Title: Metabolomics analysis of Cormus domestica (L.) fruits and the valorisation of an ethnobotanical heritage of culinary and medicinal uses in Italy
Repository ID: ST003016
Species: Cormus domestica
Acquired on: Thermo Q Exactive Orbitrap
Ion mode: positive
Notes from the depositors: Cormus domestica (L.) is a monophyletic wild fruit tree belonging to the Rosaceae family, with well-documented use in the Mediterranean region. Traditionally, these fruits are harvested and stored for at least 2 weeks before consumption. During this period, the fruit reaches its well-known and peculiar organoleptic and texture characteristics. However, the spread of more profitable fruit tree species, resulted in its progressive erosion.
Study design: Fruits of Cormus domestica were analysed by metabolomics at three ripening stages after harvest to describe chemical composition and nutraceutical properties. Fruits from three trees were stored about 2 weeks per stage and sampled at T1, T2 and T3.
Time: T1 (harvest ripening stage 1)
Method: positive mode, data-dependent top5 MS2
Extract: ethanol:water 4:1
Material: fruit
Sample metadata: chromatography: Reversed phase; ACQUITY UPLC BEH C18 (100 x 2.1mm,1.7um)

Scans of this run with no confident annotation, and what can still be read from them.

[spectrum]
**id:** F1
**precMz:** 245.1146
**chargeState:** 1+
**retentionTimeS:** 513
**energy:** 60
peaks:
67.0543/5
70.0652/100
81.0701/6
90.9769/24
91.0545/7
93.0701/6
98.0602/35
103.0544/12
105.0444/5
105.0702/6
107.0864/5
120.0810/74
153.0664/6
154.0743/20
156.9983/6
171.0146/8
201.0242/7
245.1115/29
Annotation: Fragments with one fitting formula: 153.0664 C7H9N2O2+, 120.0810 C8H10N+, 105.0702 C8H9+, 103.0544 C8H7+, 98.0602 C5H8NO+, 93.0701 C7H9+, 91.0545 C7H7+, 81.0701 C6H9+, 70.0652 C4H8N+. Formula candidates: C11H13N6O+ 0.23. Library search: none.

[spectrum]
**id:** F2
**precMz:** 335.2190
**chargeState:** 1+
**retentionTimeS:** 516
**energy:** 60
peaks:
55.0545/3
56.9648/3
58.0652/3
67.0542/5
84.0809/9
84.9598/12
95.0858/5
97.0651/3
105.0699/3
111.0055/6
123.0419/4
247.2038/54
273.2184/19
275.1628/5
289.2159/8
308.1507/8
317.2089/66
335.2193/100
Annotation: Losses from the precursor: H2O to 317.2089. Fragments with one fitting formula: 97.0651 C6H9O+, 95.0858 C7H11+, 84.0809 C5H10N+, 67.0542 C5H7+, 58.0652 C3H8N+. No formula scored well. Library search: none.

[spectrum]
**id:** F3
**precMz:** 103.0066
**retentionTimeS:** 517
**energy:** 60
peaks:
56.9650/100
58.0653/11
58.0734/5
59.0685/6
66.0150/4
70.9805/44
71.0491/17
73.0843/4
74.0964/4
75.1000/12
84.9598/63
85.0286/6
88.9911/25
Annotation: Likely inorganic or metal-containing ion. Estimated probability 0.80. The spectrum may be mixed.

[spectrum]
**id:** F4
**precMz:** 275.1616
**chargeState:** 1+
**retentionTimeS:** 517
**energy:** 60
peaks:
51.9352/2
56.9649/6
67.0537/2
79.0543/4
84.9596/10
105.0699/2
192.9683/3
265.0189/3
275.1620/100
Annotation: Fragments with one fitting formula: 105.0699 C8H9+, 79.0543 C6H7+. No formula scored well. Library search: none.

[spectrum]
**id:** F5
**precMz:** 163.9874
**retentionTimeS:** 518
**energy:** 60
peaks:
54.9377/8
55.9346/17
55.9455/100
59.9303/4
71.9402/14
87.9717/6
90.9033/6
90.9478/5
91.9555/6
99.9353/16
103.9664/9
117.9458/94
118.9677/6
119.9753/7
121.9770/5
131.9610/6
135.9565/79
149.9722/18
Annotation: Likely inorganic or metal-containing ion. Estimated probability 0.80.

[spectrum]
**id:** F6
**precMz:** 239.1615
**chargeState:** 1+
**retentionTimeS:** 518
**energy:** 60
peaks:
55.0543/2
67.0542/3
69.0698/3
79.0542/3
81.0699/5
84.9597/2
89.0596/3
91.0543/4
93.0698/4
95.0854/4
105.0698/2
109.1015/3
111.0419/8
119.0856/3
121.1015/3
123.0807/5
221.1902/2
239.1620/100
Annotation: Ion C12H24NaO3+, likely [M+Na]+ of C12H24O3; structure open. Estimated probability 0.76.
Peaks: 55.0543: C4H7+; 67.0542: C5H7+; 69.0698: C5H9+; 79.0542: C6H7+; 81.0699: C6H9+; 91.0543: C7H7+; 93.0698: C7H9+; 95.0854: C7H11+; 105.0698: C8H9+; 109.1015: C8H13+; 111.0419: C4H8NaO2+; 119.0856: C9H11+; 121.1015: C9H13+; 123.0807: C8H11O+; 239.1620: precursor

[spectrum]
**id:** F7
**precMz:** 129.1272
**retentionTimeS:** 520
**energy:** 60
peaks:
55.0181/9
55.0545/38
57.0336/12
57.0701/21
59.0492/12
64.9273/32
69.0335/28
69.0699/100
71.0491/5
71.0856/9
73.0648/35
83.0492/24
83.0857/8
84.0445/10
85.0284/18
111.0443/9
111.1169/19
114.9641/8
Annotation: Ion C8H17O+, likely [M+H]+ of C8H16O; structure open. Estimated probability 0.88. The spectrum may be mixed.
Peaks: 55.0545: C4H7+ loss of C4H10O; 57.0336: C3H5O+ loss of C5H12; 57.0701: C4H9+ loss of C4H8O; 59.0492: C3H7O+ loss of C5H10; 69.0699: C5H9+ loss of C3H8O; 71.0491: C4H7O+ loss of C4H10; 71.0856: C5H11+ loss of C3H6O; 73.0648: C4H9O+ loss of C4H8; 83.0857: C6H11+ loss of C2H6O; 111.1169: C8H15+ loss of H2O

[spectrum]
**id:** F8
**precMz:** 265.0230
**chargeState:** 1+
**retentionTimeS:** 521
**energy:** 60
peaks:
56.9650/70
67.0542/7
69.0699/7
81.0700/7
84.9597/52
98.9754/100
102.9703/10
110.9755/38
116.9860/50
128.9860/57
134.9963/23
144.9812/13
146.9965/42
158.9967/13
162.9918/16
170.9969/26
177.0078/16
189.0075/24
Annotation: Likely calcium adduct ion: CaC7H13O8+. Estimated probability 0.84.

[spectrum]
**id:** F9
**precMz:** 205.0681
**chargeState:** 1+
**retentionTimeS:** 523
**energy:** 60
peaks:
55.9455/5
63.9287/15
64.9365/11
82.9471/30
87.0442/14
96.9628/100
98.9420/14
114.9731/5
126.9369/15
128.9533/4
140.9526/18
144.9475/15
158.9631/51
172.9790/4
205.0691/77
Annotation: The ion is C6H14NaO6+. This ion alone may not settle the call. Some main peaks are unassigned, so the spectrum may be mixed.

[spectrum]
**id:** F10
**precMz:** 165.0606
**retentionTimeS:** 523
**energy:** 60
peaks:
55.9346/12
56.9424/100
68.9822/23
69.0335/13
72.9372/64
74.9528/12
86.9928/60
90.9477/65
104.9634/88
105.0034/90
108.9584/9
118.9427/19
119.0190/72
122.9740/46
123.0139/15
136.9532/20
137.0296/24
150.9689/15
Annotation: Likely magnesium adduct ion: MgC4H13O5+. This scan alone may not settle the call. Estimated probability 0.81. The spectrum may be mixed.

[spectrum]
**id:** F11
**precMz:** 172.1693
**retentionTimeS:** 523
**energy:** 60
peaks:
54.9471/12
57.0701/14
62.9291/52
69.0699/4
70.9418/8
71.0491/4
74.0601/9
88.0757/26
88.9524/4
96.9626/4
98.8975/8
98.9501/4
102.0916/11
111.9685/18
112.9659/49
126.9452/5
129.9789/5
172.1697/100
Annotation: Ion C10H22NO+, likely [M+H]+ of C10H21NO; structure open.

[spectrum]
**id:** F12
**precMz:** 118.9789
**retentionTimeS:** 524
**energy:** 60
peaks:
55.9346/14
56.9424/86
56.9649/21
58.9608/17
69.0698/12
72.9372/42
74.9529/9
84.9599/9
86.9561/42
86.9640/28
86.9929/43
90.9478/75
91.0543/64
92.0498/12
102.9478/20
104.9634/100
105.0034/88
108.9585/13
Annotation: Likely inorganic or metal-containing ion. Estimated probability 0.80.

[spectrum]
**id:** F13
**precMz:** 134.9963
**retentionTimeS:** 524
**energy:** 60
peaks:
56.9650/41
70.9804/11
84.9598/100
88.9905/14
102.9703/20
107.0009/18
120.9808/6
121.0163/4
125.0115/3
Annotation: Likely calcium adduct ion: CaC2H7O4+. Estimated probability 0.78.

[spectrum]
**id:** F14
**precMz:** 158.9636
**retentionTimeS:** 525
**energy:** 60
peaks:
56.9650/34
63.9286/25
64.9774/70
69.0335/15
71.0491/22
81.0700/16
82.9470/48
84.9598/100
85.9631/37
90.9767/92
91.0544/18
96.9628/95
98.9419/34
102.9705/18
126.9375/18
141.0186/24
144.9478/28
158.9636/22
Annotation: Losses from the precursor: CH4O to 126.9375, C2H4O2 to 98.9419. No formula scored well. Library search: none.

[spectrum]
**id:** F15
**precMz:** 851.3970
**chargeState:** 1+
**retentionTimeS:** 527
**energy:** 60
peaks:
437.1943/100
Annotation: [2M+Na]+ of C24H30O6; a weak lead is Dimethyldibenzylidene sorbitol, Cc1ccc(C2OC3COC(c4ccc(C)c(C)c4)OC3C(C(O)CO)O2)cc1C or something close to it. This ion alone may not settle the call. Estimated probability 0.67.
Peaks: 437.1943: C24H30NaO6+

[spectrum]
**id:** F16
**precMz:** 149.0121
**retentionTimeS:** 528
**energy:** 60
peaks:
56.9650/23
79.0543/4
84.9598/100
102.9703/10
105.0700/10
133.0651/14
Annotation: Likely calcium adduct ion: CaC3H9O4+. Estimated probability 0.96.

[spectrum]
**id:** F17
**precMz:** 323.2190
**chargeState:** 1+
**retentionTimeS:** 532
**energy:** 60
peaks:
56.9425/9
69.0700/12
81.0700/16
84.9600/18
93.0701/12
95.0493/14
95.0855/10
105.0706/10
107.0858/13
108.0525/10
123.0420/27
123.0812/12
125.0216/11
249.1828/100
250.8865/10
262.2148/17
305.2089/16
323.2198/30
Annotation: Best ion formula, uncertain: C17H32NaO4+. This spectrum alone may not be enough to confirm it. Estimated probability 0.79.
Peaks: 69.0700: C5H9+; 81.0700: C6H9+; 93.0701: C7H9+; 95.0493: C6H7O+; 95.0855: C7H11+; 105.0706: C8H9+; 107.0858: C8H11+; 123.0420: C5H8NaO2+; 123.0812: C8H11O+; 125.0216: C4H6NaO3+; 249.1828: C14H26NaO2+ loss of C3H6O2; 305.2089: C17H30NaO3+ loss of H2O; 323.2198: precursor

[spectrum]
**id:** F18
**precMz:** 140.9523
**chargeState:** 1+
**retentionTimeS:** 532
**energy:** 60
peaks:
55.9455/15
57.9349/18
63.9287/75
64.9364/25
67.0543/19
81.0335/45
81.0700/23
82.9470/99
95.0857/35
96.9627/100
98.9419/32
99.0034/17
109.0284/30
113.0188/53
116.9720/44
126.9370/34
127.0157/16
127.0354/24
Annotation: Likely inorganic or metal-containing ion. This scan alone may not settle the call. Estimated probability 0.78.

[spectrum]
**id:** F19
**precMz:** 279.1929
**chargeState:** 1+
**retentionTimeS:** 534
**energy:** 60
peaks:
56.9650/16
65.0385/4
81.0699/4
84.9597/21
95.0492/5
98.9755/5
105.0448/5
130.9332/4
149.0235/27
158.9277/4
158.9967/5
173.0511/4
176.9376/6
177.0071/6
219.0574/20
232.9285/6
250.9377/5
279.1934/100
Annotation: Fragments with one fitting formula: 81.0699 C6H9+, 65.0385 C5H5+. No formula scored well. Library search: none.

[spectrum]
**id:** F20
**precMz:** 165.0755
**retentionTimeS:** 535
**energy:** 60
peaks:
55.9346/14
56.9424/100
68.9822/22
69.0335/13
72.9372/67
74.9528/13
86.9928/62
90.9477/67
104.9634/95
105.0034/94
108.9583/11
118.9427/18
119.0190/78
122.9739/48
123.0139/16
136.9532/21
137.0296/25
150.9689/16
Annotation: Ion C6H13O5+, likely [M+H]+ of C6H12O5; structure open. Some main peaks are unassigned, so the spectrum may be mixed. The spectrum may be mixed.

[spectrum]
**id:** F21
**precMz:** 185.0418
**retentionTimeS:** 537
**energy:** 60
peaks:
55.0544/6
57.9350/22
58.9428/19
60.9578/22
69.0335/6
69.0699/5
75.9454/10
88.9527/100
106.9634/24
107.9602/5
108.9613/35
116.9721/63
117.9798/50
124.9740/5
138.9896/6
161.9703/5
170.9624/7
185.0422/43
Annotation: Likely inorganic or metal-containing ion. Estimated probability 0.80.

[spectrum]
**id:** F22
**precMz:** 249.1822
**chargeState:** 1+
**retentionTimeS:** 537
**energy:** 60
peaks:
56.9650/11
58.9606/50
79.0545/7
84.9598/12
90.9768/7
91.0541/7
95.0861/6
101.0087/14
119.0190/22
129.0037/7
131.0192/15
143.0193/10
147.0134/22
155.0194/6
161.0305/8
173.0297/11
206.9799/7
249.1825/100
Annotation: Fragments with one fitting formula: 95.0861 C7H11+. No formula scored well. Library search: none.

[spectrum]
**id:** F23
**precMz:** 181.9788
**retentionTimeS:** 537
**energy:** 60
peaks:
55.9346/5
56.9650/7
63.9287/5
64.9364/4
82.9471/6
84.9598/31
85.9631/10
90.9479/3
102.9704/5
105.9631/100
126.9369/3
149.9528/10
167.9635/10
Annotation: Likely inorganic or metal-containing ion. Estimated probability 0.80.

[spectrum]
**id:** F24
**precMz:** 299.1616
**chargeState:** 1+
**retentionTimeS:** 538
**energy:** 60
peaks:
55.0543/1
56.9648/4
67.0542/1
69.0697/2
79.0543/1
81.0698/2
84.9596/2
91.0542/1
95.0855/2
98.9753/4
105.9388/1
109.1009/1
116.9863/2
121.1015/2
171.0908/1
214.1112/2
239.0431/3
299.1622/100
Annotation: The ion is C17H24NaO3+. This ion alone may not settle the call.

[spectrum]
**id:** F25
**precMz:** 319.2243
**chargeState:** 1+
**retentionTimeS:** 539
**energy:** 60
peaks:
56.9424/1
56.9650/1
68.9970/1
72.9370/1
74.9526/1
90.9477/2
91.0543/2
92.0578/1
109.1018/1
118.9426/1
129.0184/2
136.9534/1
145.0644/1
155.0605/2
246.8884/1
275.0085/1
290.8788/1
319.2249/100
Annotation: The ion is C18H32NaO3+. This ion alone may not settle the call.
